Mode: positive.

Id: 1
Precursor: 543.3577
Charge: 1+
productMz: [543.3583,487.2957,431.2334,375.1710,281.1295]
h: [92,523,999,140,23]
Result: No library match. No formula scored well. tR 2326 s.

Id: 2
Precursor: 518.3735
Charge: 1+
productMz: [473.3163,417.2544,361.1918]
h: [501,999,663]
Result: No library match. No formula scored well. tR 2266 s.

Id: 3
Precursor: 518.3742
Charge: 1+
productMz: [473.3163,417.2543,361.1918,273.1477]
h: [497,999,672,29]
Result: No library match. No formula scored well. tR 2202 s.

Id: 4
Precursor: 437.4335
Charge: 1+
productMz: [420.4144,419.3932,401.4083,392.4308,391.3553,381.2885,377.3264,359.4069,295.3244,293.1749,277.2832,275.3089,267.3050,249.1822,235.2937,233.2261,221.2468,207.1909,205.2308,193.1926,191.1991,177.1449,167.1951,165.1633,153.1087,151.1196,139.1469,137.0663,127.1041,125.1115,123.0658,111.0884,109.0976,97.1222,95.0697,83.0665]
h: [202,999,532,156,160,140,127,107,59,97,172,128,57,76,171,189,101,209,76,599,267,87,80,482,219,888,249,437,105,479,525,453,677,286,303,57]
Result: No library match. No formula scored well. Small ions: 165.1633 C12H21+, 139.1469 C10H19+. tR 2236 s.

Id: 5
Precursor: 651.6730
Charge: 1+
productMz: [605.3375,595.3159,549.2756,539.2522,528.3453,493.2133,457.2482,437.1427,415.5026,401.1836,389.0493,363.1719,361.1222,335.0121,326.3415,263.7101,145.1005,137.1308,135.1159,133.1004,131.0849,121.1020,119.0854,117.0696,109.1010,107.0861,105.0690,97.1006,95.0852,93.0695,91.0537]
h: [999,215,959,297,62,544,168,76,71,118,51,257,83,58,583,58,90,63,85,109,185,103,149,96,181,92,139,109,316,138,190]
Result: The ion at 326.3415 would be the monomer if this is a proton-bound dimer. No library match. No formula scored well. Small ions: 145.1005 C11H13+, 135.1159 C10H15+, 133.1004 C10H13+, 131.0849 C10H11+, 119.0854 C9H11+, 117.0696 C9H9+, 109.1010 C8H13+, 105.0690 C8H9+, 97.1006 C7H13+, 95.0852 C7H11+, 93.0695 C7H9+, 91.0537 C7H7+. tR 2443 s.

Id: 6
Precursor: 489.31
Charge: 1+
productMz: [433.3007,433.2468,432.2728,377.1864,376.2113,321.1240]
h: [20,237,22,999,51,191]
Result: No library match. No formula scored well. tR 2316 s.

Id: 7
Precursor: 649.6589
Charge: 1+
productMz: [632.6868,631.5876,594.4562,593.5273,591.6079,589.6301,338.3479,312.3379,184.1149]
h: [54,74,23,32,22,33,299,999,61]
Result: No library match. No formula scored well. tR 2217 s.

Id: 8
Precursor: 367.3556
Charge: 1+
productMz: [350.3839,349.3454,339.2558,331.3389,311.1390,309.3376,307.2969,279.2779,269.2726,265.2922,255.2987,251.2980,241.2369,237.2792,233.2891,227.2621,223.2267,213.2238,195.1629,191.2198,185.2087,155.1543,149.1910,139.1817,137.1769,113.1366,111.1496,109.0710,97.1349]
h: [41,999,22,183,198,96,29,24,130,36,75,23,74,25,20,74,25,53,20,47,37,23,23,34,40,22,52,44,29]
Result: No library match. No formula scored well. tR 2321 s.

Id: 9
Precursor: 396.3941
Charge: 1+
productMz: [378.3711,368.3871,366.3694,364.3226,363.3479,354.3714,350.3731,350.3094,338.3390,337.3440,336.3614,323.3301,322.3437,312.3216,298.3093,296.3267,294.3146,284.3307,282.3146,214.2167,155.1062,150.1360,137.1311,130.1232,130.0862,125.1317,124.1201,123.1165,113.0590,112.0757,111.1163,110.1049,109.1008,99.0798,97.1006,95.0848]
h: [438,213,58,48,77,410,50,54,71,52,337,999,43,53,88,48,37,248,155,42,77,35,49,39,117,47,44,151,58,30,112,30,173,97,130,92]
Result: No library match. No formula scored well. Small ions: 155.1062 C9H15O2+, 130.0862 C6H12NO2+, 123.1165 C9H15+, 111.1163 C8H15+, 109.1008 C8H13+, 97.1006 C7H13+, 95.0848 C7H11+. tR 2302 s.

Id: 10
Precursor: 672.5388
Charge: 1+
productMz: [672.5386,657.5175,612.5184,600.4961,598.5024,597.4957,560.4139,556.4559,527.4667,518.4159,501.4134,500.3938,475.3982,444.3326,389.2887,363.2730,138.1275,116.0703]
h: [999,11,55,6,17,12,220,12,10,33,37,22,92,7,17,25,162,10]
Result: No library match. No formula scored well. Small ions: 138.1275 C9H16N+. tR 2321 s.

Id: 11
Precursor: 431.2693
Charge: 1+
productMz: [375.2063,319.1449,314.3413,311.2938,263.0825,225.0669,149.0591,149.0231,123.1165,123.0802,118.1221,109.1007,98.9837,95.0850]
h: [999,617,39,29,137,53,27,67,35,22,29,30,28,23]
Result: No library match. No formula scored well. tR 2304 s.

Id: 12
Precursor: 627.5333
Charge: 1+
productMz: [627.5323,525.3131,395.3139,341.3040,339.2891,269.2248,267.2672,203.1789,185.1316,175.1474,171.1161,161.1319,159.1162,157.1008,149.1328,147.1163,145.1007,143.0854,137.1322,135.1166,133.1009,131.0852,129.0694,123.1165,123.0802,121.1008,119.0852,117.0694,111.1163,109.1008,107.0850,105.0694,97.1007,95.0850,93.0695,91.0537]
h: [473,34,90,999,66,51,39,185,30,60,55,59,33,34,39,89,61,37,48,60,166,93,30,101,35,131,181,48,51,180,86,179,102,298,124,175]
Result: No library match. No formula scored well. Small ions: 171.1161 C13H15+, 161.1319 C12H17+, 147.1163 C11H15+, 145.1007 C11H13+, 135.1166 C10H15+, 133.1009 C10H13+, 131.0852 C10H11+, 123.1165 C9H15+, 121.1008 C9H13+, 119.0852 C9H11+, 111.1163 C8H15+, 109.1008 C8H13+, 107.0850 C8H11+, 105.0694 C8H9+, 97.1007 C7H13+, 95.0850 C7H11+, 93.0695 C7H9+, 91.0537 C7H7+. tR 2262 s.

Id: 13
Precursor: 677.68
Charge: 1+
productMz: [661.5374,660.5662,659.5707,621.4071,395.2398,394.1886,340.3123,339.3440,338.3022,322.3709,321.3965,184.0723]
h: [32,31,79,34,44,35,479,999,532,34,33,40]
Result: Tentative composition C44H87N2O2+. The selected precursor is its M+2 isotope peak. tR 2313 s.

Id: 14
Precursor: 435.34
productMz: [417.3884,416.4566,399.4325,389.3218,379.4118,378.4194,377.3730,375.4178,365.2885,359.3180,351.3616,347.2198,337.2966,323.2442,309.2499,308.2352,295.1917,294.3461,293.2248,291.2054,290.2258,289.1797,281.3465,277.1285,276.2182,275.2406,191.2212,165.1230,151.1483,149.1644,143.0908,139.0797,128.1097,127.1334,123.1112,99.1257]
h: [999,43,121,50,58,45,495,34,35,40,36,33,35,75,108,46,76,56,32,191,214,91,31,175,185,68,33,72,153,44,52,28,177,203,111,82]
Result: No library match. No formula scored well. Small ions: 165.1230 C6H17N2O3+, 151.1483 C11H19+. tR 2446 s.

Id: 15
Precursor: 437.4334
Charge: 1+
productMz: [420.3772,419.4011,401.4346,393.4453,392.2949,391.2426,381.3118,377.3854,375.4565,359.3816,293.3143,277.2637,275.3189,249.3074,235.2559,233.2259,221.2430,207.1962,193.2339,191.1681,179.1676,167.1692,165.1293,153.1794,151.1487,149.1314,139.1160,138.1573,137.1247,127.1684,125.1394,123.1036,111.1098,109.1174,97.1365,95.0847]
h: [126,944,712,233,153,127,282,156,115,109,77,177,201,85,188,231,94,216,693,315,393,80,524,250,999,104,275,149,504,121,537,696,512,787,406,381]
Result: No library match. No formula scored well. Small ions: 149.1314 C11H17+, 95.0847 C7H11+. tR 2295 s.

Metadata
Sample origin: Homo sapiens
Mass spectrometer: LTQ Orbitrap Velos
Study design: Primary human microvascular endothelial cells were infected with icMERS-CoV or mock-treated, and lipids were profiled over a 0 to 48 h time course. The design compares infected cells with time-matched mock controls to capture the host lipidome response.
This injection: time: 24 h; extract: MPLEx chloroform phase (lipids); method: lipidomics, positive mode, HSS T3 column, LTQ Orbitrap Velos; material: primary human microvascular endothelial cells; treatment: mock infection
Project: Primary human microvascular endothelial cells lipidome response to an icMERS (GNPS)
Tags: omics, lipidomics, MERS-CoV
Accession: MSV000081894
